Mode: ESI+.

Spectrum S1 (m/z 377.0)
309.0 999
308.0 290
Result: Reads as inorganic or metal-containing ion. A better scan would help confirm this. Estimated probability 0.78. tR 8.4 min. CE 35.

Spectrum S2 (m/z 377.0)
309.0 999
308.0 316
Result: Reads as inorganic or metal-containing ion. A better scan would help confirm this. Estimated probability 0.78. tR 8.5 min. CE 35.

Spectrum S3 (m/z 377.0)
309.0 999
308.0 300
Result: Reads as inorganic or metal-containing ion. A better scan would help confirm this. Estimated probability 0.78. tR 8.5 min. CE 35.

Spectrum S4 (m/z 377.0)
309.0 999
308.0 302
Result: Reads as inorganic or metal-containing ion. A better scan would help confirm this. Estimated probability 0.78. tR 8.6 min. CE 35.

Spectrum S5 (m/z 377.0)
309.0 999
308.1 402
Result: Reads as inorganic or metal-containing ion. A better scan would help confirm this. Estimated probability 0.78. tR 8.6 min. CE 35.

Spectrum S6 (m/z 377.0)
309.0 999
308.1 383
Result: Reads as inorganic or metal-containing ion. A better scan would help confirm this. Estimated probability 0.78. tR 8.6 min. CE 35.

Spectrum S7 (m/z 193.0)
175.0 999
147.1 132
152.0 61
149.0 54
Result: Reads as inorganic or metal-containing ion. A better scan would help confirm this. Estimated probability 0.78. tR 9.2 min. CE 35.

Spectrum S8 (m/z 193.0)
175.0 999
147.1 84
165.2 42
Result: Reads as inorganic or metal-containing ion. A better scan would help confirm this. Estimated probability 0.78. tR 9.3 min. CE 35.

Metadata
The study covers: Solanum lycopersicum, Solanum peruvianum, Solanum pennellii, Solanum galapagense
Acquired on: LTQ-FT (Thermo Fisher Scientific)
Sample: cultivar: LA1408; tissue: fruit; organism: Solanum galapagense
Project: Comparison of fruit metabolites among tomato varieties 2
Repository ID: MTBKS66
